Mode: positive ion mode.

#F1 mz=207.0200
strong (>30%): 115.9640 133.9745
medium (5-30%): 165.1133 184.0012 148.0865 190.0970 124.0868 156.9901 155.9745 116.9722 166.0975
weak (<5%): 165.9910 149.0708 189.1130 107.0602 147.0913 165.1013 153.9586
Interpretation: Reads as inorganic or metal-containing ion. This scan alone may not settle the call. RT 11.8 min.

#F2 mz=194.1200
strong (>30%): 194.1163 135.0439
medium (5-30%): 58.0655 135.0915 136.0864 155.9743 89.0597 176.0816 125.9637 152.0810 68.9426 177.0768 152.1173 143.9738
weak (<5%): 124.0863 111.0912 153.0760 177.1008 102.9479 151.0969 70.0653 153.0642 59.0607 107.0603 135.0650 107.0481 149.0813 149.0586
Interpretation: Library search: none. No confident formula. RT 11.8 min.

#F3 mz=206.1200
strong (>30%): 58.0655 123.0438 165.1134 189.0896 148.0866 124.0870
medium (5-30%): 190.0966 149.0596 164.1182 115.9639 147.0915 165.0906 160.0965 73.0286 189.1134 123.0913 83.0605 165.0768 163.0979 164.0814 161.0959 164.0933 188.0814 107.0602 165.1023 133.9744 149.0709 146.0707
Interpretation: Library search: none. No confident formula. RT 11.7 min.

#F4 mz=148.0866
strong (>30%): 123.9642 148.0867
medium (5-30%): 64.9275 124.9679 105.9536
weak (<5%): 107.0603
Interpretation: The ion is C8H10N3+. This scan alone may not settle the call. Much of the strong signal is not assigned to this ion. RT 11.8 min.

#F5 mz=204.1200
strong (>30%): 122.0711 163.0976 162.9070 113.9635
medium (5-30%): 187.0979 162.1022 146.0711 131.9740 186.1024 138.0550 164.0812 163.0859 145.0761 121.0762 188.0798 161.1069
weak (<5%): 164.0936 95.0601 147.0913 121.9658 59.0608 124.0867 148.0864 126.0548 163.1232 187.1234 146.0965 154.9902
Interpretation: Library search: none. No confident formula. RT 11.8 min.

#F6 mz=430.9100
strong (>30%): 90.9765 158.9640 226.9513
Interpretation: Reads as inorganic or metal-containing ion. RT 11.8 min.

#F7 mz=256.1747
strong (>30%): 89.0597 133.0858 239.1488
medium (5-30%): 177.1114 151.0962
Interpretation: [M+NH4]+ of C10H22O6; probably pentaethylene glycol, OCCOCCOCCOCCOCCO or a near isomer. Class: Organooxygen compounds. RT 11.7 min.
Fragment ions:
  239.1488 = C10H23O6+ (NH3 lost)
  177.1114 = C8H17O4+ (C2H9NO2 lost)
  151.0962 = C6H15O4+
  133.0858 = C6H13O3+
  89.0597 = C4H9O2+
Possible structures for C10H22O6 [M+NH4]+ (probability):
  pentaethylene glycol, OCCOCCOCCOCCOCCO 0.46
  other 0.54

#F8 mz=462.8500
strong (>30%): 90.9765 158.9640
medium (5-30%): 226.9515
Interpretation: Likely salt cluster ion: C4H8O10Cl2Na6K+. RT 11.8 min.

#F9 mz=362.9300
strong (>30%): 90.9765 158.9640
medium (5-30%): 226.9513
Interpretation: Likely salt cluster ion: C2H9O10SNa6+. RT 11.8 min.

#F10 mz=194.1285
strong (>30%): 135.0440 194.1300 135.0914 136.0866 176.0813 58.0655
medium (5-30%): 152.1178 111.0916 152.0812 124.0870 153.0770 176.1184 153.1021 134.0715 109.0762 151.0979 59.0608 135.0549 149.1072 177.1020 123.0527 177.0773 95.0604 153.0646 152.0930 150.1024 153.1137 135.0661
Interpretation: Tentative composition C10H16N3O+. RT 11.8 min.
Fragment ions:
  194.1300 = C10H16N3O+ (precursor)
  177.1020 = C10H13N2O+ (NH3 lost)
  176.1184 = C10H14N3+ (H2O lost)
  153.1021 = C8H13N2O+ (C2H3N lost)
  152.1178 = C8H14N3+ (C2H2O lost)
  152.0812 = C7H10N3O+ (C3H6 lost)
  150.1024 = C8H12N3+ (C2H4O lost)
  149.1072 = C9H13N2+ (CH3NO lost)
  136.0866 = C7H10N3+ (C3H6O lost)
  135.0914 = C8H11N2+ (C2H5NO lost)
  135.0549 = C7H7N2O+ (C3H9N lost)
  134.0715 = C7H8N3+ (C3H8O lost)
  124.0870 = C6H10N3+ (C4H6O lost)
  111.0916 = C6H11N2+ (C4H5NO lost)
  109.0762 = C6H9N2+ (C4H7NO lost)
  95.0604 = C5H7N2+ (C5H9NO lost)
  59.0608 = C2H7N2+
  58.0655 = C3H8N+

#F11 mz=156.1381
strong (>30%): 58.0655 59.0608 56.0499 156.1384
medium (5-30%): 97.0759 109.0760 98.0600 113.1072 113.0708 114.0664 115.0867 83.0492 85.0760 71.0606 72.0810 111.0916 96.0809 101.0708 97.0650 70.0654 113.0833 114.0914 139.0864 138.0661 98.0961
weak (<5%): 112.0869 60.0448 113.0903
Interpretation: C9H18NO+; most likely C9H17NO as [M+H]+. No structure assigned. RT 11.8 min.
Fragment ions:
  156.1384 = C9H18NO+ (precursor)
  114.0914 = C6H12NO+ (C3H6 lost)
  98.0961 = C6H12N+ (C3H6O lost)
  98.0600 = C5H8NO+ (C4H10 lost)
  97.0650 = C6H9O+ (C3H9N lost)
  96.0809 = C6H10N+ (C3H8O lost)
  83.0492 = C5H7O+ (C4H11N lost)
  72.0810 = C4H10N+ (C5H8O lost)
  70.0654 = C4H8N+ (C5H10O lost)
  60.0448 = C2H6NO+ (C7H12 lost)
  58.0655 = C3H8N+ (C6H10O lost)
  56.0499 = C3H6N+
Possible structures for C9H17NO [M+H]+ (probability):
  Triacetonamine, CC1(C)CC(=O)CC(C)(C)N1 0.44
  3-methyl-N-(2-methylpropyl)but-2-enamide, CC(C)=CC(=O)NCC(C)C 0.06
  other 0.50

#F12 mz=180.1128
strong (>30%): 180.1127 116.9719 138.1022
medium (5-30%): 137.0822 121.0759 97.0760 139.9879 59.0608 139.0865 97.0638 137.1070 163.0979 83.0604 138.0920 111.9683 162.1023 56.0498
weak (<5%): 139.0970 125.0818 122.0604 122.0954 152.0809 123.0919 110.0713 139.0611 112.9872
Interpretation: Tentative composition C9H14N3O+. RT 11.7 min.
Fragment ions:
  180.1127 = C9H14N3O+ (precursor)
  162.1023 = C9H12N3+ (H2O lost)
  152.0809 = C7H10N3O+ (C2H4 lost)
  139.0865 = C7H11N2O+ (C2H3N lost)
  138.1022 = C7H12N3+ (C2H2O lost)
  138.0920 = C8H12NO+ (CH2N2 lost)
  137.1070 = C8H13N2+ (HNCO lost)
  123.0919 = C7H11N2+ (C2H3NO lost)
  122.0954 = C8H12N+ (CH2N2O lost)
  122.0604 = C7H8NO+ (C2H6N2 lost)
  121.0759 = C7H9N2+ (C2H5NO lost)
  110.0713 = C5H8N3+ (C4H6O lost)
  97.0760 = C5H9N2+ (C4H5NO lost)
  83.0604 = C4H7N2+ (C5H7NO lost)
  59.0608 = C2H7N2+
  56.0498 = C3H6N+

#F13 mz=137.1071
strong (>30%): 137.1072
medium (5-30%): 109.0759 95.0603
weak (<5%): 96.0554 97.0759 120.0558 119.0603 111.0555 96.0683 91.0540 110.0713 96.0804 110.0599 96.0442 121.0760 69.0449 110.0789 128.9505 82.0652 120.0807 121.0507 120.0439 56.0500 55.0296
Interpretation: C8H13N2+; most likely C8H12N2 as [M+H]+. No structure assigned. RT 11.8 min.
Fragment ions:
  137.1072 = C8H13N2+ (precursor)
  121.0760 = C7H9N2+ (CH4 lost)
  120.0807 = C8H10N+ (NH3 lost)
  109.0759 = C6H9N2+ (C2H4 lost)
  97.0759 = C5H9N2+ (C3H4 lost)
  96.0804 = C6H10N+ (C2H3N lost)
  95.0603 = C5H7N2+ (C3H6 lost)
  91.0540 = C7H7+ (CH6N2 lost)
  82.0652 = C5H8N+ (C3H5N lost)
  69.0449 = C3H5N2+ (C5H8 lost)
Possible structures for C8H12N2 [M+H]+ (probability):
  2,3,5,6-Tetramethylpyrazine, Cc1nc(C)c(C)nc1C 0.06
  3,5-dimethyl-1-prop-2-enylpyrazole, C=CCn1nc(C)cc1C 0.04
  2-ethyl-3,5-dimethylpyrazine, CCc1ncc(C)nc1C 0.03
  other 0.87

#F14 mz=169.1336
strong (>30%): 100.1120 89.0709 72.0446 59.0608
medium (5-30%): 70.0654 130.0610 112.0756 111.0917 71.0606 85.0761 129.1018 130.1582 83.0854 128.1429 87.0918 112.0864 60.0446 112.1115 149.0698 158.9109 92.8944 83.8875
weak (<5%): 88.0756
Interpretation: C9H17N2O+; most likely C9H16N2O as [M+H]+. No structure assigned. RT 11.7 min.
Fragment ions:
  129.1018 = C6H13N2O+ (C3H4 lost)
  112.1115 = C7H14N+ (C2H3NO lost)
  112.0756 = C6H10NO+ (C3H7N lost)
  111.0917 = C6H11N2+ (C3H6O lost)
  100.1120 = C6H14N+ (C3H3NO lost)
  89.0709 = C3H9N2O+ (C6H8 lost)
  88.0756 = C4H10NO+ (C5H7N lost)
  87.0918 = C4H11N2+ (C5H6O lost)
  85.0761 = C4H9N2+ (C5H8O lost)
  83.0854 = C6H11+ (C3H6N2O lost)
  72.0446 = C3H6NO+ (C6H11N lost)
  71.0606 = C3H7N2+ (C6H10O lost)
  70.0654 = C4H8N+ (C5H9NO lost)
  60.0446 = C2H6NO+
  59.0608 = C2H7N2+

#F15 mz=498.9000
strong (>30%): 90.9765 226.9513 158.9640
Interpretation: Likely salt cluster ion: C7H3O10F6Na6+. RT 11.8 min.

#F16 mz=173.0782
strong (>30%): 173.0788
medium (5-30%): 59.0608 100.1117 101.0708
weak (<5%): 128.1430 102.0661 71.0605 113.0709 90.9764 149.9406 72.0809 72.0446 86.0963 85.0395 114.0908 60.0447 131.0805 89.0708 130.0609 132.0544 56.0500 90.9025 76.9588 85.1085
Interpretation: Reads as inorganic or metal-containing ion. This scan alone may not settle the call. RT 11.8 min.

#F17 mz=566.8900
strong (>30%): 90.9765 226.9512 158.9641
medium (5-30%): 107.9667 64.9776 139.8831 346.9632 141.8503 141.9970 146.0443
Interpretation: Reads as inorganic or metal-containing ion. RT 11.8 min.

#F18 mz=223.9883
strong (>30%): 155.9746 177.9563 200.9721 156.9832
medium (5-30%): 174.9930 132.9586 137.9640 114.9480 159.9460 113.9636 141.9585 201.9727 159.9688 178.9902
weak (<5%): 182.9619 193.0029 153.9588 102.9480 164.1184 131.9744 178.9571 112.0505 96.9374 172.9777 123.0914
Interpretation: Reads as inorganic or metal-containing ion. RT 11.8 min.

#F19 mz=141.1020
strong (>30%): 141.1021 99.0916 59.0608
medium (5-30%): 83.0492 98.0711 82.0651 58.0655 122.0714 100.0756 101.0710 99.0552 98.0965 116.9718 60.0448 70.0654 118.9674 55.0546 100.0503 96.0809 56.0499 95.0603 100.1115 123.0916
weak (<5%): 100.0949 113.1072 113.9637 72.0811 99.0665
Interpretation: C7H13N2O+; most likely C7H12N2O as [M+H]+. No structure assigned. RT 11.7 min.
Fragment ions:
  141.1021 = C7H13N2O+ (precursor)
  123.0916 = C7H11N2+ (H2O lost)
  101.0710 = C4H9N2O+ (C3H4 lost)
  100.0756 = C5H10NO+ (C2H3N lost)
  99.0916 = C5H11N2+ (C2H2O lost)
  99.0552 = C4H7N2O+ (C3H6 lost)
  98.0965 = C6H12N+ (HNCO lost)
  96.0809 = C6H10N+ (CH3NO lost)
  95.0603 = C5H7N2+ (C2H6O lost)
  83.0492 = C5H7O+ (C2H6N2 lost)
  82.0651 = C5H8N+ (C2H5NO lost)
  70.0654 = C4H8N+ (C3H5NO lost)
  60.0448 = C2H6NO+ (C5H7N lost)
  59.0608 = C2H7N2+ (C5H6O lost)
  58.0655 = C3H8N+ (C4H5NO lost)
  56.0499 = C3H6N+ (C4H7NO lost)
  55.0546 = C4H7+ (C3H6N2O lost)

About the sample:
Sample origin: Homo sapiens
MS platform: Q Exactive
Time: 19:00 h
Extract: 80% methanol
Material: saliva
Project: SEED - Saliva Dataset
Keywords: saliva, human, SEED
MassIVE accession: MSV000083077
